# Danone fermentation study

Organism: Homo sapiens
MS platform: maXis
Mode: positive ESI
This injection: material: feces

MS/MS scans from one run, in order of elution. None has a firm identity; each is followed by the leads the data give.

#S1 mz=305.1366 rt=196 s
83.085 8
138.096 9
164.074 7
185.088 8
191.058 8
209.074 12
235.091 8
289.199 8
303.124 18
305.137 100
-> Tentative composition C15H22NaO5+. This scan alone may not settle the call.

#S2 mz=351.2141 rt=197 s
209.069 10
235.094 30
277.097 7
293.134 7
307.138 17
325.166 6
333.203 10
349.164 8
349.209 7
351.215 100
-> Tentative composition C18H32NaO5+. The call may need more than this one scan.

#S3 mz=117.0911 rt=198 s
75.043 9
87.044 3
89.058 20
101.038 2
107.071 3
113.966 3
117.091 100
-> Composition C6H13O2+; not identified further. This scan alone may not settle the call.

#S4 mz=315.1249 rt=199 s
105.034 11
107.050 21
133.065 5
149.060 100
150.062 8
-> Likely Diethylene glycol dibenzoate, O=C(OCCOCCOC(=O)c1ccccc1)c1ccccc1 (C18H18O5, [M+H]+). Class: Benzene and substituted derivatives.
Fragment ions: 149.060 = C9H9O2+; 133.065 = C9H9O+; 107.050 = C7H7O+; 105.034 = C7H5O+ benzoyl
Candidates for C18H18O5 [M+H]+, with the chance of each: Diethylene glycol dibenzoate, O=C(OCCOCCOC(=O)c1ccccc1)c1ccccc1, p=0.90; other, p=0.10

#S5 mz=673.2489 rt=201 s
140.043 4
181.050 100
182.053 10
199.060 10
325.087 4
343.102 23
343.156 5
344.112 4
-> Tentative composition C34H41O14+. Class: Tannins.
Fragment ions: 343.156 = C20H23O5+; 343.102 = C15H19O9+; 325.087 = C22H13O3+; 199.060 = C9H11O5+; 181.050 = C9H9O4+

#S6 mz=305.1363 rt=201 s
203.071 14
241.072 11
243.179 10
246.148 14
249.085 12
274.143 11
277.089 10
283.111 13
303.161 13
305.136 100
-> Tentative composition C15H22NaO5+.

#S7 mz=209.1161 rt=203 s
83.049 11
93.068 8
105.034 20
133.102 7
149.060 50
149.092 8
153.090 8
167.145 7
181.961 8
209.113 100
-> By mass alone: 83.049 C5H7O+. No formula scored well. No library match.

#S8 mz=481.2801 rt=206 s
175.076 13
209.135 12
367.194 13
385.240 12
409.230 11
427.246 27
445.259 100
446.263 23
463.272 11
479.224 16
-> Tentative composition C26H41O8+. This scan alone may not settle the call.

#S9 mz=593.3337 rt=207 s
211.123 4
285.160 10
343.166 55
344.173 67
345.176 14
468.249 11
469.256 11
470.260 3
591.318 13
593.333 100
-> Likely formula C33H44N4O6 ([M+H]+, ion C33H45N4O6+). Class: Tetrapyrroles and derivatives.
Fragment ions: 593.333 = precursor; 469.256 = C26H35N3O5+•; 468.249 = C26H34N3O5+; 344.173 = C19H24N2O4+•; 343.166 = C19H23N2O4+; 285.160 = C17H21N2O2+; 211.123 = C14H15N2+
Candidates for C33H44N4O6 [M+H]+, with the chance of each: CCC1=C(C)C(=O)NC1CC1=NC(=Cc2[nH]c(CC3NC(=O)C(CC)C3C)c(C)c2CCC(=O)O)C(CCC(=O)O)=C1C (in silico), p=0.12; CCC=C(C)C(Cc1[nH]c(C=C2N=C(CC3NC(=O)C(C)=C3CC)C(C)=C2CCC(=O)O)c(CCC(=O)O)c1C)NC=O, p=0.04; other, p=0.84

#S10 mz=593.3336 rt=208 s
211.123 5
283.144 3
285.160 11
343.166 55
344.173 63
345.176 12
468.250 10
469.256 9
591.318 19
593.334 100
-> Likely formula C33H44N4O6 ([M+H]+, ion C33H45N4O6+). Class: Tetrapyrroles and derivatives.
Fragment ions: 593.334 = precursor; 469.256 = C26H35N3O5+•; 468.250 = C26H34N3O5+; 344.173 = C19H24N2O4+•; 343.166 = C19H23N2O4+; 285.160 = C17H21N2O2+; 283.144 = C17H19N2O2+; 211.123 = C14H15N2+
Candidates for C33H44N4O6 [M+H]+, with the chance of each: CCC1=C(C)C(=O)NC1CC1=NC(=Cc2[nH]c(CC3NC(=O)C(CC)C3C)c(C)c2CCC(=O)O)C(CCC(=O)O)=C1C (in silico), p=0.12; CCC=C(C)C(Cc1[nH]c(C=C2N=C(CC3NC(=O)C(C)=C3CC)C(C)=C2CCC(=O)O)c(CCC(=O)O)c1C)NC=O, p=0.04; other, p=0.84

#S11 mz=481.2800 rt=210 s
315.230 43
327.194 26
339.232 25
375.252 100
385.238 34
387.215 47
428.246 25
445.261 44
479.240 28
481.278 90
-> Tentative composition C26H41O8+. This scan alone may not settle the call.

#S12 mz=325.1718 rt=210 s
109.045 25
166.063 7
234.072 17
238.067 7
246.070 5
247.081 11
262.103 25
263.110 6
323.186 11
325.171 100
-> Tentatively Citalopram, CN(C)CCCC1(c2ccc(F)cc2)OCc2cc(C#N)ccc21 (C20H21FN2O, [M+H]+). This scan alone may not settle the call.
Fragment ions: 325.171 = precursor; 263.110 = C18H14FN+•; 262.103 = C18H13FN+ (C2H9NO lost); 247.081 = C17H10FN+•; 238.067 = C15H9FNO+ (C5H13N lost); 109.045 = C7H6F+
Candidates for C20H21FN2O [M+H]+, with the chance of each: Citalopram, CN(C)CCCC1(c2ccc(F)cc2)OCc2cc(C#N)ccc21, p=0.54; other, p=0.46

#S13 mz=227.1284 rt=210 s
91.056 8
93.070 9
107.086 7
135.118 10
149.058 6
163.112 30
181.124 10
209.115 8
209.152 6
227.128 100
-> Composition C12H19O4+; not identified further.

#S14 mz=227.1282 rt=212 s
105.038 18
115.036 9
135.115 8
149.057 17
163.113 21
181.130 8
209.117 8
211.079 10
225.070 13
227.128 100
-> Composition C12H19O4+; not identified further.

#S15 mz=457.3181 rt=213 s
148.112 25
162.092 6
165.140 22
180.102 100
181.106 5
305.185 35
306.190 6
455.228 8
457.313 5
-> Tentative composition C26H41N4O3+.
Fragment ions: 457.313 = precursor; 305.185 = C17H25N2O3+; 180.102 = C10H14NO2+; 162.092 = C10H12NO+; 148.112 = C10H14N+

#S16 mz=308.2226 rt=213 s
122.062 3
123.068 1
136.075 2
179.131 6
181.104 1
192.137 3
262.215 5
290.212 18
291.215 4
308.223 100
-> Likely formula C18H29NO3 ([M+H]+, ion C18H30NO3+). This scan alone may not settle the call.
Fragment ions: 308.223 = precursor; 290.212 = C18H28NO2+ (H2O lost); 179.131 = C11H17NO+•; 136.075 = C8H10NO+
Candidates for C18H29NO3 [M+H]+, with the chance of each: O=C(O)CC1(CN2CC3(CCCCC3)CC2=O)CCCCC1, p=0.34; other, p=0.66

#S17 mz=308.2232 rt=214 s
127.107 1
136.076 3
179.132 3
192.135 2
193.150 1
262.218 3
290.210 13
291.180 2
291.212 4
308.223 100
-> Likely formula C18H29NO3 ([M+H]+, ion C18H30NO3+).

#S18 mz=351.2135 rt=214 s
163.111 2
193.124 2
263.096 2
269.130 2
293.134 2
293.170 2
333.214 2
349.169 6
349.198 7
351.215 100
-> Tentative composition C18H32NaO5+. This scan alone may not settle the call.

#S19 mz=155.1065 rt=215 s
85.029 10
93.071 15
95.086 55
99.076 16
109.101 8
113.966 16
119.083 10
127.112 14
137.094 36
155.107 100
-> Likely formula C9H14O2 ([M+H]+, ion C9H15O2+). Class: Lactones. This scan alone may not settle the call.
Fragment ions: 155.107 = precursor; 127.112 = C8H15O+ (CO lost); 109.101 = C8H13+ (CH2O2 lost); 95.086 = C7H11+ (C2H4O2 lost); 93.071 = C7H9+ (C2H6O2 lost); 85.029 = C4H5O2+ (C5H10 lost)
Candidates for C9H14O2 [M+H]+, with the chance of each: Octahydrocoumarin, trans-(-)-, O=C1CCC2CCCCC2O1, p=0.30; 5-pent-1-enyloxolan-2-one, CCCC=CC1CCC(=O)O1, p=0.16; 5-(3-methylbut-1-enyl)oxolan-2-one, CC(C)C=CC1CCC(=O)O1, p=0.04; 5-(2,2-dimethylcyclopropyl)oxolan-2-one, CC1(C)CC1C1CCC(=O)O1, p=0.03; other, p=0.47

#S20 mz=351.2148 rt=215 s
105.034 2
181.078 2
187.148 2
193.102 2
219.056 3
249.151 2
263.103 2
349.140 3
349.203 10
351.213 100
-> No formula scored well. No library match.

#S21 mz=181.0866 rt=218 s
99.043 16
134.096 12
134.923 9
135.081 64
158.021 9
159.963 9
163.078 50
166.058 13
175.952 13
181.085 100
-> Neutral losses: CH2O2 to 135.081. By mass alone: 135.081 C9H11O+. No formula scored well. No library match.

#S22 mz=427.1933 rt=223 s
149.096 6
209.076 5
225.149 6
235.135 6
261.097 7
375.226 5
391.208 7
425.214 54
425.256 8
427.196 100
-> Tentative composition C19H32NaO9+. This ion alone may not settle the call.

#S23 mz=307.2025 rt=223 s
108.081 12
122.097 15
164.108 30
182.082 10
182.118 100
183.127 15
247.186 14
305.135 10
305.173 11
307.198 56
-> Candidate ion formulas, none certain: C17H27N2O3+, score 0.75. Top candidate: [M+H]+ of C17H26N2O3. If C17H27N2O3+: main product ions: 182.118 C10H16NO2+, 182.082 C9H12NO3+, 164.108 C10H14NO+, 122.097 C8H12N+, 108.081 C7H10N+. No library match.

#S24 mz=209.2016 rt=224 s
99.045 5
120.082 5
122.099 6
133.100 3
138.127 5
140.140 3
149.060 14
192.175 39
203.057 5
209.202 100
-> Composition C13H25N2+; not identified further.

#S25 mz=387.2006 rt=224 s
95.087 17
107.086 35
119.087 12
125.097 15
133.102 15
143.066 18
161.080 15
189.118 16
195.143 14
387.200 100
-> By mass alone: 133.102 C10H13+, 107.086 C8H11+. No formula scored well. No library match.

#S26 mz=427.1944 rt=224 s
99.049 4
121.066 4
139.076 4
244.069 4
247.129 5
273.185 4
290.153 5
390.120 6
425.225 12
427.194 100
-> Composition C19H32NaO9+; not identified further. This ion alone may not settle the call.

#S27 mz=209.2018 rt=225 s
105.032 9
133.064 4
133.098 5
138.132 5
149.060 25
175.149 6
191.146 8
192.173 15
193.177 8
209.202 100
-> Tentative composition C13H25N2+. This scan alone may not settle the call.

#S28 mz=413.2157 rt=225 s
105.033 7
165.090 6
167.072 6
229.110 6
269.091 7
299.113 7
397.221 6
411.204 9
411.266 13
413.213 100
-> Composition C19H34NaO8+; not identified further. This ion alone may not settle the call.

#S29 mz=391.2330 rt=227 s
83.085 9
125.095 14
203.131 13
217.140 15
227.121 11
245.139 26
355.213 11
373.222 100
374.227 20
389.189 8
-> Likely formula C20H30N4O4 ([M+H]+, ion C20H31N4O4+). This scan alone may not settle the call.
Fragment ions: 373.222 = C20H29N4O3+ (H2O lost); 355.213 = C20H27N4O2+ (2 H2O lost); 245.139 = C13H17N4O+; 203.131 = C13H17NO+•

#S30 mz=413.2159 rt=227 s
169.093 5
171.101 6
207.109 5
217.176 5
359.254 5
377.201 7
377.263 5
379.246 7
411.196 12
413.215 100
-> Composition C19H34NaO8+; not identified further. This ion alone may not settle the call.
